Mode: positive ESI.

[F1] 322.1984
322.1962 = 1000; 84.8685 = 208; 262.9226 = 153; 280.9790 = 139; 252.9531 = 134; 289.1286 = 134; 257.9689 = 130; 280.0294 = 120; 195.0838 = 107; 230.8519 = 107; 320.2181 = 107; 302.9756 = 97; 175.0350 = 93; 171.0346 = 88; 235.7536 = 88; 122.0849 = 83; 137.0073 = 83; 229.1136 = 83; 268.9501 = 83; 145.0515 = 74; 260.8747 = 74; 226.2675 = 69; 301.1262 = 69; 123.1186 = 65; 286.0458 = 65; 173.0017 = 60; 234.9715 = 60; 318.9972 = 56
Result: Composition C16H29NNaO4+; not identified further. This ion alone may not settle the call. Much of the strong signal is not assigned to this ion. Observed at 2.8 min.

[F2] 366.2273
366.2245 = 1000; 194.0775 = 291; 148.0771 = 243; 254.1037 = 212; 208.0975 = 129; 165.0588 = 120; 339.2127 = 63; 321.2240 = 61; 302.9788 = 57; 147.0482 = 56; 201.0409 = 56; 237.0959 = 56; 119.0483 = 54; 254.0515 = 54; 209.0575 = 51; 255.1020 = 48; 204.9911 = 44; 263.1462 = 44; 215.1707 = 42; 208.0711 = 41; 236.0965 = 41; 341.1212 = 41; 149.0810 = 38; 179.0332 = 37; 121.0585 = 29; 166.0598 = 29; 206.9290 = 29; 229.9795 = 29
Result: Composition C20H32NO5+; not identified further. Observed at 2.8 min.

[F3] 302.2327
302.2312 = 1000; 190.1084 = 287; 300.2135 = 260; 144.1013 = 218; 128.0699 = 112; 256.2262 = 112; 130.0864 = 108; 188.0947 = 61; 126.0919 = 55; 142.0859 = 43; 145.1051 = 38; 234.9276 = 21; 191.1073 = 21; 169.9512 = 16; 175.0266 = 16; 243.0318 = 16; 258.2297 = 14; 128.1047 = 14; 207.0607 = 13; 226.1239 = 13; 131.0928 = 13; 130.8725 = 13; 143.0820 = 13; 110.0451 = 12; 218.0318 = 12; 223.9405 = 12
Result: Likely formula C16H31NO4 ([M+H]+, ion C16H32NO4+). A better scan would help confirm this. Observed at 2.8 min.
Assigned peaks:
  110.0451 = C2H8NO4+
  126.0919 = C7H12NO+
  128.0699 = C6H10NO2+
  130.0864 = C6H12NO2+
  142.0859 = C7H12NO2+
  144.1013 = C7H14NO2+
  256.2262 = C15H30NO2+ (CH2O2 lost)
  302.2312 = C16H32NO4+ (precursor)

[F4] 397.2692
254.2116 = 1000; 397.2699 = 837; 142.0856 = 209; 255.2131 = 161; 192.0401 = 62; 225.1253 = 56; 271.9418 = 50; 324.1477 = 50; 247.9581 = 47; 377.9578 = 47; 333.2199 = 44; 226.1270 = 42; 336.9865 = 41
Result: Candidate ion formulas, none certain: C21H37N2O5+ (score 0.08, explains 35%). Observed at 2.8 min.

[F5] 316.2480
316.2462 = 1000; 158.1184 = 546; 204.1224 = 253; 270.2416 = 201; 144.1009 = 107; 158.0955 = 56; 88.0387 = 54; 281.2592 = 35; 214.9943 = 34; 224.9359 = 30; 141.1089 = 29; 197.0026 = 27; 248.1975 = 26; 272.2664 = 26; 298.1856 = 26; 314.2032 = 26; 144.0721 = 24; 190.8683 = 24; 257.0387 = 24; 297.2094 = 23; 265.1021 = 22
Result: Mass differences fit CH2O2 to 270.2416. Observed at 3.0 min.

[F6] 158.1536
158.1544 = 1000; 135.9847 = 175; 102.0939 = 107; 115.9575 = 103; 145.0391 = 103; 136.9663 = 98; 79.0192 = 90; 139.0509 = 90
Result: Ion formula probably C9H20NO+. A better scan would help confirm this. Observed at 3.0 min.

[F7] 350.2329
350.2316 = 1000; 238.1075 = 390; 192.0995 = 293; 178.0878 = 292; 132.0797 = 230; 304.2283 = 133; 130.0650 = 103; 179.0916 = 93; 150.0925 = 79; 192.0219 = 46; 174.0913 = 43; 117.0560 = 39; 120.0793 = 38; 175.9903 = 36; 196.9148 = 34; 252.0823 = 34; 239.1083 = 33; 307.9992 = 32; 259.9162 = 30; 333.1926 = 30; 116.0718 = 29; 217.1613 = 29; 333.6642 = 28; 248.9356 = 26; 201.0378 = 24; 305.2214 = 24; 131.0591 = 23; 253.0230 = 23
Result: Likely formula C20H31NO4 ([M+H]+, ion C20H32NO4+). Observed at 3.1 min.
Assigned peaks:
  120.0793 = C8H10N+
  130.0650 = C9H8N+
  132.0797 = C9H10N+
  174.0913 = C11H12NO+
  238.1075 = C12H16NO4+
  304.2283 = C19H30NO2+ (CH2O2 lost)
  350.2316 = C20H32NO4+ (precursor)
Ranked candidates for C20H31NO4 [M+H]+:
  CC(C)(C)OC(=O)CCNC(Cc1ccccc1)C(=O)OC(C)(C)C, p=19%
  not listed, p=81%

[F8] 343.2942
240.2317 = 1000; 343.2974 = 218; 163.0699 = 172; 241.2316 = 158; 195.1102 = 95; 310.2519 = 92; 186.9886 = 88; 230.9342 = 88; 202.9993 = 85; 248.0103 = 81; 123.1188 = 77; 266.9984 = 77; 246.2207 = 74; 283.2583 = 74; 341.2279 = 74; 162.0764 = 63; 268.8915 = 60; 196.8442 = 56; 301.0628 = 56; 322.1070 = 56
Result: Ion formula probably C19H39N2O3+. Observed at 3.1 min.
Assigned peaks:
  240.2317 = C15H30NO+
  246.2207 = C17H28N+ (C2H11NO3 lost)
  343.2974 = C19H39N2O3+ (precursor)

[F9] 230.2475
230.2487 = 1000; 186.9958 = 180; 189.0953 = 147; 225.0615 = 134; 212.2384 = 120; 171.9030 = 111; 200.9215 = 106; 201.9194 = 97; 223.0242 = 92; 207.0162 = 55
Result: Ion formula probably C14H32NO+. Observed at 3.1 min.

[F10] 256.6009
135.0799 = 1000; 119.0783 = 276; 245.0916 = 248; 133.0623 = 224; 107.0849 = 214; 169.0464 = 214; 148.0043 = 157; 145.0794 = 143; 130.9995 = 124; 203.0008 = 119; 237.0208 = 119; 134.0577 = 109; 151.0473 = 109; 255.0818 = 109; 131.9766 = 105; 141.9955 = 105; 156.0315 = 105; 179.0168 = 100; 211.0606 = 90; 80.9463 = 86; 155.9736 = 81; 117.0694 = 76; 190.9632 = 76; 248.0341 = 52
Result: Not annotated. Observed at 3.6 min.

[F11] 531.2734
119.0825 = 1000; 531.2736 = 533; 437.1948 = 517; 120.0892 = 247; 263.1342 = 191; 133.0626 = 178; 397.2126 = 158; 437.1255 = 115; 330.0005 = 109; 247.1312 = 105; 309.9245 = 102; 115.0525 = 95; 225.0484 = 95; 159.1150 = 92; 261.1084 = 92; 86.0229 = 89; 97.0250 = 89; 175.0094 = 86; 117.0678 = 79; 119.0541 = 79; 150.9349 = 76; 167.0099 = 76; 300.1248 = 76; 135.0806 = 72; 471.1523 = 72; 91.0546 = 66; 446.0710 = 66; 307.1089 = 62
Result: No confident match or formula. Observed at 3.6 min.

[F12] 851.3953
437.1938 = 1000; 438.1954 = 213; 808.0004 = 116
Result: Ion formula probably C48H60NaO12+. Observed at 3.7 min.

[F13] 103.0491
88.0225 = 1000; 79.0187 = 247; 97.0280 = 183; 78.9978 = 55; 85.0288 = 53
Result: Unassigned. Observed at 3.8 min.

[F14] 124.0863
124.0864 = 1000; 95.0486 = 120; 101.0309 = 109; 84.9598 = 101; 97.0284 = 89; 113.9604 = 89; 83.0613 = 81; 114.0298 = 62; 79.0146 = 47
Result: Ion formula probably C6H10N3+. Observed at 3.8 min.

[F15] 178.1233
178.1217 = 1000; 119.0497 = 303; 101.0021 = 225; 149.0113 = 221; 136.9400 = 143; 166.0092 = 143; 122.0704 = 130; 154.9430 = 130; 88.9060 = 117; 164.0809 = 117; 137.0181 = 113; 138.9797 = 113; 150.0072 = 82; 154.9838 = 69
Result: Mass differences fit C3H9N to 119.0497. Observed at 4.1 min.

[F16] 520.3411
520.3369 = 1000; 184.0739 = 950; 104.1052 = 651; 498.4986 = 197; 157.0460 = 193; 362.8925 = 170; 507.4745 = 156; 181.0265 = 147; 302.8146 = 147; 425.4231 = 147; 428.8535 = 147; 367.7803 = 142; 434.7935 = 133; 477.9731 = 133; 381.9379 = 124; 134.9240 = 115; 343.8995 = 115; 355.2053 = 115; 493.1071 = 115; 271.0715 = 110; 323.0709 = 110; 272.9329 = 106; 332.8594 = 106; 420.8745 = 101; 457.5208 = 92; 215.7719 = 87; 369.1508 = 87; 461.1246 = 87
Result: Probably LPC 18:2, C26H50NO7P, as [M+H]+. Much of the strong signal is not assigned to this ion. Observed at 4.2 min.

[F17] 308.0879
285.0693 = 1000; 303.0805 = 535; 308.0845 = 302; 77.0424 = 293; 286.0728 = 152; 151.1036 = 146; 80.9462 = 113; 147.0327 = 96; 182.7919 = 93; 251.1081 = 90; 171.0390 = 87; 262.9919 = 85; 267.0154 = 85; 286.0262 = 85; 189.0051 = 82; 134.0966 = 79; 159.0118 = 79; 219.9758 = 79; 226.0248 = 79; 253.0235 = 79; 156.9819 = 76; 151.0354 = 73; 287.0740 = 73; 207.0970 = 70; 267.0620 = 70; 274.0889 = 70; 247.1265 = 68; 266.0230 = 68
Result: No confident match or formula. Observed at 4.4 min.

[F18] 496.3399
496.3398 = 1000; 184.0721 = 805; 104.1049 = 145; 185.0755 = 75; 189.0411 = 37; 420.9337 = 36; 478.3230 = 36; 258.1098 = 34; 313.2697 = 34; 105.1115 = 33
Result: Composition C24H51NO7P+; not identified further. A better scan would help confirm this. Observed at 4.5 min.
Assigned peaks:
  184.0721 = C5H15NO4P+
  496.3398 = C24H51NO7P+ (precursor)

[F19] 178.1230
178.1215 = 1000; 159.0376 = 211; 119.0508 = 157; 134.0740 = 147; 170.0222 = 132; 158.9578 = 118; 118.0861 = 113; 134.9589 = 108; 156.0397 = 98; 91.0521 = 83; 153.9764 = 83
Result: Ion formula probably C11H16NO+. A better scan would help confirm this. Observed at 4.6 min.

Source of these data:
Sample origin: Mus musculus
MS platform: Bruker impact HD (Q-TOF)
Study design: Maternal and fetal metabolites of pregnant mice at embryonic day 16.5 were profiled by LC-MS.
Time: embryonic day 16.5
Project: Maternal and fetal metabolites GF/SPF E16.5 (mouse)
